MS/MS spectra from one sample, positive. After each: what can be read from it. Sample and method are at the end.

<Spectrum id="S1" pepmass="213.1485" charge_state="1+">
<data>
<Peak x="55.0545" y="599" label="C4H7+ (loss of C8H14O3)"/>
<Peak x="57.0701" y="515" label="C4H9+ (loss of C8H12O3)"/>
<Peak x="67.0543" y="545" label="C5H7+ (loss of C7H14O3)"/>
<Peak x="69.0698" y="418" label="C5H9+ (loss of C7H12O3)"/>
<Peak x="71.0492" y="465" label="C4H7O+ (loss of C8H14O2)"/>
<Peak x="71.0855" y="482" label="C5H11+ (loss of C7H10O3)"/>
<Peak x="79.0541" y="443" label="C6H7+ (loss of C6H14O3)"/>
<Peak x="81.0335" y="446" label="C5H5O+ (loss of C7H16O2)"/>
<Peak x="81.0698" y="778" label="C6H9+ (loss of C6H12O3)"/>
<Peak x="85.0647" y="489" label="C5H9O+ (loss of C7H12O2)"/>
<Peak x="88.0756" y="369"/>
<Peak x="93.0698" y="751" label="C7H9+ (loss of C5H12O3)"/>
<Peak x="95.0854" y="785" label="C7H11+ (loss of C5H10O3)"/>
<Peak x="97.0647" y="407" label="C6H9O+ (loss of C6H12O2)"/>
<Peak x="99.0803" y="537" label="C6H11O+ (loss of C6H10O2)"/>
<Peak x="107.0854" y="494" label="C8H11+ (loss of C4H10O3)"/>
<Peak x="109.1011" y="477" label="C8H13+ (loss of C4H8O3)"/>
<Peak x="121.1011" y="326" label="C9H13+ (loss of C3H8O3)"/>
<Peak x="135.1168" y="465" label="C10H15+ (loss of C2H6O3)"/>
<Peak x="149.1324" y="482" label="C11H17+ (loss of CH2O2 + H2O)"/>
<Peak x="177.1274" y="466" label="C12H17O+ (loss of 2 H2O)"/>
<Peak x="195.1379" y="999" label="C12H19O2+ (loss of H2O)"/>
</data>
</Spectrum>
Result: Likely formula C12H20O3 ([M+H]+, ion C12H21O3+). Estimated probability 0.84. It comes off at 363 s.

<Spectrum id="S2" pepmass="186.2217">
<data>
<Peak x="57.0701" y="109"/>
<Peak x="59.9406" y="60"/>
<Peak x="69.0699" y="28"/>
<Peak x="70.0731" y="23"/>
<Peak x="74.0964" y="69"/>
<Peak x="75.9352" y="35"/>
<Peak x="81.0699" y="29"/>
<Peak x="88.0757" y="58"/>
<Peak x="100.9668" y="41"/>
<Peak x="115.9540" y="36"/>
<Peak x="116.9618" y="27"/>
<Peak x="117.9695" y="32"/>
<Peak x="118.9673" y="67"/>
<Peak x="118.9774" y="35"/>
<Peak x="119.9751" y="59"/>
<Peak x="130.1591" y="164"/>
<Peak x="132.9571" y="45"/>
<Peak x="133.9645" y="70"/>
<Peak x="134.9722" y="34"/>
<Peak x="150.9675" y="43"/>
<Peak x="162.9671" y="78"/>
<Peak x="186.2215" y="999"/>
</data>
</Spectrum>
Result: Composition C12H28N+; not identified further. It comes off at 363 s.

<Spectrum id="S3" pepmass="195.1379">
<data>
<Peak x="57.0700" y="67" label="C4H9+ (loss of C8H10O2)"/>
<Peak x="67.0542" y="104" label="C5H7+ (loss of C7H12O2)"/>
<Peak x="69.0699" y="79" label="C5H9+ (loss of C7H10O2)"/>
<Peak x="79.0542" y="111" label="C6H7+ (loss of C6H12O2)"/>
<Peak x="81.0334" y="447" label="C5H5O+ (loss of C7H14O)"/>
<Peak x="81.0698" y="94" label="C6H9+ (loss of C6H10O2)"/>
<Peak x="89.0596" y="999"/>
<Peak x="91.0541" y="69" label="C7H7+ (loss of C5H12O2)"/>
<Peak x="93.0698" y="165" label="C7H9+ (loss of C5H10O2)"/>
<Peak x="95.0490" y="163" label="C6H7O+ (loss of C6H12O)"/>
<Peak x="95.0855" y="94" label="C7H11+ (loss of C5H8O2)"/>
<Peak x="107.0701" y="97"/>
<Peak x="107.0853" y="112" label="C8H11+ (loss of C4H8O2)"/>
<Peak x="121.1011" y="82" label="C9H13+ (loss of C3H6O2)"/>
<Peak x="133.0858" y="222"/>
<Peak x="135.0439" y="92"/>
<Peak x="135.1169" y="139" label="C10H15+ (loss of C2H4O2)"/>
<Peak x="137.0960" y="115" label="C9H13O+ (loss of C3H6O)"/>
<Peak x="138.0659" y="178"/>
<Peak x="163.0389" y="389"/>
<Peak x="177.1270" y="111" label="C12H17O+ (loss of H2O)"/>
<Peak x="195.1380" y="251" label="precursor"/>
</data>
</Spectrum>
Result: Likely formula C12H18O2 ([M+H]+, ion C12H19O2+). Estimated probability 0.77. It comes off at 363 s.

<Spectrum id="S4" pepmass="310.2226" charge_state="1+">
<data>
<Peak x="55.0544" y="93" label="C4H7+"/>
<Peak x="57.0701" y="588" label="C4H9+"/>
<Peak x="59.0493" y="55" label="C3H7O+"/>
<Peak x="67.0543" y="23"/>
<Peak x="69.0699" y="804" label="C5H9+"/>
<Peak x="71.0855" y="656" label="C5H11+"/>
<Peak x="73.0646" y="24"/>
<Peak x="83.0855" y="34"/>
<Peak x="95.0489" y="27"/>
<Peak x="97.0649" y="30"/>
<Peak x="99.0439" y="27"/>
<Peak x="101.0596" y="78" label="C5H9O2+"/>
<Peak x="111.1168" y="999" label="C8H15+ (loss of C6H17NO6)"/>
<Peak x="113.1325" y="75" label="C8H17+ (loss of C6H15NO6)"/>
<Peak x="143.1431" y="166" label="C9H19O+ (loss of C5H13NO5)"/>
<Peak x="160.1695" y="188" label="C9H22NO+ (loss of C5H10O5)"/>
<Peak x="191.1638" y="34"/>
<Peak x="292.1983" y="36"/>
</data>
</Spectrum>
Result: Likely formula C14H28O6 ([M+NH4]+, ion C14H32NO6+). Estimated probability 0.86. It comes off at 364 s.

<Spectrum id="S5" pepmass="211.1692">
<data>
<Peak x="55.0544" y="233" label="C4H7+ (loss of C9H16O2)"/>
<Peak x="57.0701" y="184" label="C4H9+ (loss of C9H14O2)"/>
<Peak x="67.0543" y="481" label="C5H7+ (loss of C8H16O2)"/>
<Peak x="69.0699" y="258" label="C5H9+ (loss of C8H14O2)"/>
<Peak x="71.0491" y="409" label="C4H7O+ (loss of C9H16O)"/>
<Peak x="79.0541" y="223" label="C6H7+ (loss of C7H16O2)"/>
<Peak x="81.0698" y="715" label="C6H9+ (loss of C7H14O2)"/>
<Peak x="83.0854" y="223" label="C6H11+ (loss of C7H12O2)"/>
<Peak x="85.0646" y="316" label="C5H9O+ (loss of C8H14O)"/>
<Peak x="93.0699" y="315" label="C7H9+ (loss of C6H14O2)"/>
<Peak x="95.0490" y="231" label="C6H7O+ (loss of C7H16O)"/>
<Peak x="95.0854" y="693" label="C7H11+ (loss of C6H12O2)"/>
<Peak x="97.0649" y="190" label="C6H9O+ (loss of C7H14O)"/>
<Peak x="99.0439" y="245" label="C5H7O2+ (loss of C8H16)"/>
<Peak x="105.0334" y="999"/>
<Peak x="107.0855" y="246" label="C8H11+ (loss of C5H12O2)"/>
<Peak x="109.1013" y="282" label="C8H13+ (loss of C5H10O2)"/>
<Peak x="119.0856" y="209"/>
<Peak x="149.0597" y="896"/>
<Peak x="151.1113" y="194" label="C10H15O+ (loss of C3H8O)"/>
<Peak x="183.1373" y="315" label="C11H19O2+ (loss of C2H4)"/>
<Peak x="211.1684" y="360" label="precursor"/>
</data>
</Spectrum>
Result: Likely formula C13H22O2 ([M+H]+, ion C13H23O2+). Estimated probability 0.83. It comes off at 364 s.

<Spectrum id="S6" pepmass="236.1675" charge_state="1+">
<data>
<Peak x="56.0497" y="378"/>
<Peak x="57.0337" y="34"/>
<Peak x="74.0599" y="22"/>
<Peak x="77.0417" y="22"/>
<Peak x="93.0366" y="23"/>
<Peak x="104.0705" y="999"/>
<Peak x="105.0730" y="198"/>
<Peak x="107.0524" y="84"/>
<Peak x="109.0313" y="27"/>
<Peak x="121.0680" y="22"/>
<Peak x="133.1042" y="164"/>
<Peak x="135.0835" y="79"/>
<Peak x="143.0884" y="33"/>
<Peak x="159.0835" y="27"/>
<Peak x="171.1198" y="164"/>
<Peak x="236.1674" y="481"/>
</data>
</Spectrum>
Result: Tentative formulas, best first: C11H26NO2S+ (100% of fragment height). The first would be C11H25NO2S as [M+H]+. If C11H26NO2S+: assigned ions: 171.1198 C10H19S+, 135.0835 C6H15OS+, 133.1042 C7H17S+, 107.0524 C4H11OS+, 104.0705 C4H10NO2+, 56.0497 C3H6N+. It comes off at 364 s.

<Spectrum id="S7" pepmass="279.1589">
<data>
<Peak x="57.0336" y="22"/>
<Peak x="57.0701" y="145" label="C4H9+"/>
<Peak x="69.0699" y="90" label="C5H9+"/>
<Peak x="81.0697" y="25"/>
<Peak x="83.0854" y="37"/>
<Peak x="85.0648" y="30"/>
<Peak x="87.0440" y="199" label="C4H7O2+ (loss of C12H16O2)"/>
<Peak x="101.0596" y="118" label="C5H9O2+ (loss of C11H14O2)"/>
<Peak x="121.0284" y="30"/>
<Peak x="149.0232" y="999" label="C8H5O3+ (loss of C8H18O)"/>
<Peak x="167.0339" y="22"/>
<Peak x="171.1378" y="45" label="C10H19O2+ (loss of C6H4O2)"/>
<Peak x="172.1411" y="33"/>
</data>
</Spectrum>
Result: [M+H]+ of C16H22O4; probably Dibutyl phthalate, CCCCOC(=O)c1ccccc1C(=O)OCCCC or a near isomer. Likely class: Benzene and substituted derivatives. Estimated probability 0.79. It comes off at 364 s.
Chance of each structure for C16H22O4 [M+H]+: Dibutyl phthalate, CCCCOC(=O)c1ccccc1C(=O)OCCCC (0.79); Diisobutyl phthalate, CC(C)COC(=O)c1ccccc1C(=O)OCC(C)C (0.05); none of these (0.16)

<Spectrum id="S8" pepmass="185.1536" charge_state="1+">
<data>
<Peak x="55.0544" y="377" label="C4H7+ (loss of C7H14O2)"/>
<Peak x="57.0337" y="236" label="C3H5O+ (loss of C8H16O)"/>
<Peak x="57.0700" y="254" label="C4H9+ (loss of C7H12O2)"/>
<Peak x="67.0542" y="435" label="C5H7+ (loss of C6H14O2)"/>
<Peak x="69.0698" y="913" label="C5H9+ (loss of C6H12O2)"/>
<Peak x="71.0490" y="586" label="C4H7O+ (loss of C7H14O)"/>
<Peak x="81.0697" y="342" label="C6H9+ (loss of C5H12O2)"/>
<Peak x="83.0854" y="506" label="C6H11+ (loss of C5H10O2)"/>
<Peak x="85.0647" y="260" label="C5H9O+ (loss of C6H12O)"/>
<Peak x="93.0697" y="288" label="C7H9+ (loss of C4H12O2)"/>
<Peak x="95.0853" y="189" label="C7H11+ (loss of C4H10O2)"/>
<Peak x="97.0647" y="234" label="C6H9O+ (loss of C5H12O)"/>
<Peak x="107.0854" y="360" label="C8H11+ (loss of C3H10O2)"/>
<Peak x="109.1011" y="306" label="C8H13+ (loss of C3H8O2)"/>
<Peak x="114.9560" y="237"/>
<Peak x="116.9717" y="999"/>
<Peak x="117.9796" y="917"/>
<Peak x="121.1010" y="208" label="C9H13+ (loss of C2H8O2)"/>
<Peak x="132.9665" y="295"/>
<Peak x="149.1322" y="190" label="C11H17+ (loss of 2 H2O)"/>
<Peak x="161.9696" y="209"/>
<Peak x="185.1533" y="297" label="precursor"/>
</data>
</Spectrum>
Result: Likely formula C11H20O2 ([M+H]+, ion C11H21O2+). Estimated probability 0.94. It comes off at 365 s.

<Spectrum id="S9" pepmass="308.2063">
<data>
<Peak x="55.0544" y="243" label="C4H7+"/>
<Peak x="57.0339" y="118" label="C3H5O+"/>
<Peak x="57.0701" y="241" label="C4H9+"/>
<Peak x="67.0544" y="67" label="C5H7+"/>
<Peak x="69.0699" y="960" label="C5H9+"/>
<Peak x="81.0698" y="150" label="C6H9+"/>
<Peak x="83.0854" y="447" label="C6H11+"/>
<Peak x="85.0647" y="196" label="C5H9O+"/>
<Peak x="87.0849" y="26"/>
<Peak x="95.0490" y="38"/>
<Peak x="95.0853" y="50" label="C7H11+"/>
<Peak x="99.0805" y="79" label="C6H11O+"/>
<Peak x="101.0601" y="125" label="C5H9O2+"/>
<Peak x="118.9135" y="30"/>
<Peak x="123.1170" y="115" label="C9H15+ (loss of C5H15NO6)"/>
<Peak x="123.9139" y="28"/>
<Peak x="125.1325" y="80" label="C9H17+ (loss of C5H13NO6)"/>
<Peak x="141.1275" y="95" label="C9H17O+ (loss of C5H13NO5)"/>
<Peak x="155.1433" y="110" label="C10H19O+ (loss of C4H11NO5)"/>
<Peak x="171.1377" y="999" label="C10H19O2+ (loss of C4H11NO4)"/>
<Peak x="173.0805" y="39"/>
<Peak x="189.1485" y="87" label="C10H21O3+ (loss of C4H9NO3)"/>
</data>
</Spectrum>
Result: Best ion formula, uncertain: C14H30NO6+. Estimated probability 0.51. It comes off at 365 s.

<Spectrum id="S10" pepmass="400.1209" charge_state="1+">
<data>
<Peak x="74.0961" y="23"/>
<Peak x="109.0285" y="56" label="C6H5O2+"/>
<Peak x="115.0540" y="24"/>
<Peak x="141.0697" y="162" label="C11H9+"/>
<Peak x="152.0621" y="26"/>
<Peak x="153.0005" y="116" label="C7H5O2S+"/>
<Peak x="169.0647" y="47" label="C12H9O+"/>
<Peak x="181.0647" y="52" label="C13H9O+"/>
<Peak x="197.0598" y="71" label="C13H9O2+"/>
<Peak x="257.0956" y="56" label="C19H13O+ (loss of C2H9NO4S)"/>
<Peak x="261.0213" y="632" label="C13H9O4S+ (loss of C8H13NO)"/>
<Peak x="271.0757" y="28"/>
<Peak x="273.0902" y="130" label="C19H13O2+ (loss of C2H9NO3S)"/>
<Peak x="274.0995" y="47"/>
<Peak x="355.0627" y="999" label="C19H15O5S+ (loss of C2H7N)"/>
</data>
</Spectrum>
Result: Best ion formula, uncertain: C21H22NO5S+. Estimated probability 0.77. It comes off at 366 s.

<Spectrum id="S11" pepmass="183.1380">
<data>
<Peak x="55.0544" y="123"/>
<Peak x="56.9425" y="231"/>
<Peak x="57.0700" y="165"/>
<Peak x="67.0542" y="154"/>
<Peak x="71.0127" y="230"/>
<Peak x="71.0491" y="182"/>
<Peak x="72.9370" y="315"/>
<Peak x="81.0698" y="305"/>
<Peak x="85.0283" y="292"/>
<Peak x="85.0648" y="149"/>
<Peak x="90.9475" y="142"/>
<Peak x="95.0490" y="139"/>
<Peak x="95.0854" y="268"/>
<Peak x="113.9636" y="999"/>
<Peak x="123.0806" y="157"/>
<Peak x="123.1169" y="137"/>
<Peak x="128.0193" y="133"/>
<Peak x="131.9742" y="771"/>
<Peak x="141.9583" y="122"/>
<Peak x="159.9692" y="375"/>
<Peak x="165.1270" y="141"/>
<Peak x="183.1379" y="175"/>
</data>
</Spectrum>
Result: Composition C11H19O2+; not identified further. Much of the strong signal is not assigned to this ion. It comes off at 366 s.

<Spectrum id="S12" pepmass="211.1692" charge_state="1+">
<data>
<Peak x="55.0544" y="290" label="C4H7+ (loss of C9H16O2)"/>
<Peak x="57.0701" y="270" label="C4H9+ (loss of C9H14O2)"/>
<Peak x="67.0543" y="538" label="C5H7+ (loss of C8H16O2)"/>
<Peak x="69.0699" y="337" label="C5H9+ (loss of C8H14O2)"/>
<Peak x="71.0491" y="588" label="C4H7O+ (loss of C9H16O)"/>
<Peak x="79.0541" y="278" label="C6H7+ (loss of C7H16O2)"/>
<Peak x="81.0698" y="949" label="C6H9+ (loss of C7H14O2)"/>
<Peak x="83.0855" y="310" label="C6H11+ (loss of C7H12O2)"/>
<Peak x="85.0648" y="373" label="C5H9O+ (loss of C8H14O)"/>
<Peak x="93.0698" y="328" label="C7H9+ (loss of C6H14O2)"/>
<Peak x="95.0490" y="286" label="C6H7O+ (loss of C7H16O)"/>
<Peak x="95.0854" y="913" label="C7H11+ (loss of C6H12O2)"/>
<Peak x="99.0439" y="251" label="C5H7O2+ (loss of C8H16)"/>
<Peak x="105.0334" y="999"/>
<Peak x="107.0854" y="351" label="C8H11+ (loss of C5H12O2)"/>
<Peak x="109.1009" y="389" label="C8H13+ (loss of C5H10O2)"/>
<Peak x="119.0856" y="267"/>
<Peak x="135.1167" y="303" label="C10H15+ (loss of C3H8O2)"/>
<Peak x="149.0596" y="917"/>
<Peak x="175.1480" y="339" label="C13H19+ (loss of 2 H2O)"/>
<Peak x="183.1377" y="402" label="C11H19O2+ (loss of C2H4)"/>
<Peak x="211.1689" y="498" label="precursor"/>
</data>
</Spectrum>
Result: Likely formula C13H22O2 ([M+H]+, ion C13H23O2+). Estimated probability 0.82. It comes off at 367 s.

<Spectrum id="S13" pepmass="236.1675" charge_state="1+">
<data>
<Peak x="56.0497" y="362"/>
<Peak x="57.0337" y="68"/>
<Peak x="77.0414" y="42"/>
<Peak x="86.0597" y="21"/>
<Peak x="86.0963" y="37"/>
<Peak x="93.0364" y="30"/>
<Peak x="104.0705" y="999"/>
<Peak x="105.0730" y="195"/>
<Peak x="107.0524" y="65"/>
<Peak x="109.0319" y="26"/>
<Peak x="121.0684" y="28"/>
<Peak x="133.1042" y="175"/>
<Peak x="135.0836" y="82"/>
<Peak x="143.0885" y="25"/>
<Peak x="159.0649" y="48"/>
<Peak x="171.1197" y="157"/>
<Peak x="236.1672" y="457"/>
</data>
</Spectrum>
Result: Tentative formulas, best first: C11H26NO2S+ (94% of fragment height). The first would be C11H25NO2S as [M+H]+. If C11H26NO2S+: fragment formulas: 171.1197 C10H19S+, 135.0836 C6H15OS+, 133.1042 C7H17S+, 107.0524 C4H11OS+, 104.0705 C4H10NO2+, 77.0414 C3H9S+, 57.0337 C3H5O+, 56.0497 C3H6N+. It comes off at 368 s.

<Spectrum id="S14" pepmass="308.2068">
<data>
<Peak x="55.0544" y="164" label="C4H7+"/>
<Peak x="57.0337" y="81" label="C3H5O+"/>
<Peak x="57.0701" y="146" label="C4H9+"/>
<Peak x="59.0494" y="66" label="C3H7O+"/>
<Peak x="67.0543" y="32"/>
<Peak x="69.0698" y="999" label="C5H9+"/>
<Peak x="71.0490" y="33"/>
<Peak x="73.0648" y="30"/>
<Peak x="81.0698" y="117" label="C6H9+"/>
<Peak x="83.0854" y="396" label="C6H11+"/>
<Peak x="85.0646" y="135" label="C5H9O+"/>
<Peak x="99.0799" y="49" label="C6H11O+"/>
<Peak x="101.0594" y="83" label="C5H9O2+"/>
<Peak x="123.1167" y="71" label="C9H15+ (loss of C5H15NO6)"/>
<Peak x="125.1324" y="77" label="C9H17+ (loss of C5H13NO6)"/>
<Peak x="127.0805" y="33"/>
<Peak x="141.1275" y="138" label="C9H17O+ (loss of C5H13NO5)"/>
<Peak x="155.1429" y="105" label="C10H19O+ (loss of C4H11NO5)"/>
<Peak x="171.1377" y="978" label="C10H19O2+ (loss of C4H11NO4)"/>
<Peak x="173.0809" y="53"/>
<Peak x="189.1482" y="92" label="C10H21O3+ (loss of C4H9NO3)"/>
<Peak x="273.9873" y="32"/>
</data>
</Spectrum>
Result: Best ion formula, uncertain: C14H30NO6+. Estimated probability 0.51. It comes off at 369 s.

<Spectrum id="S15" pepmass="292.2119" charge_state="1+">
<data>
<Peak x="55.0545" y="166" label="C4H7+"/>
<Peak x="57.0701" y="120" label="C4H9+"/>
<Peak x="62.9996" y="20"/>
<Peak x="67.0543" y="31"/>
<Peak x="69.0699" y="883" label="C5H9+"/>
<Peak x="81.0699" y="59" label="C6H9+"/>
<Peak x="83.0854" y="427" label="C6H11+"/>
<Peak x="85.0646" y="21"/>
<Peak x="99.0803" y="40"/>
<Peak x="123.1168" y="32"/>
<Peak x="125.1326" y="80" label="C9H17+ (loss of C5H13NO5)"/>
<Peak x="129.0910" y="25"/>
<Peak x="143.1432" y="81" label="C9H19O+ (loss of C5H11NO4)"/>
<Peak x="155.1431" y="57" label="C10H19O+ (loss of C4H11NO4)"/>
<Peak x="185.1535" y="999" label="C11H21O2+ (loss of C3H9NO3)"/>
<Peak x="203.1640" y="54" label="C11H23O3+ (loss of C3H7NO2)"/>
</data>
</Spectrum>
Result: Likely formula C14H26O5 ([M+NH4]+, ion C14H30NO5+). Likely class: Carboxylic acids and derivatives. Estimated probability 0.86. It comes off at 370 s.

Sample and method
Instrument: Q Exactive
Sample: run type: blank
Project: BAAT knockout mouse metabolome
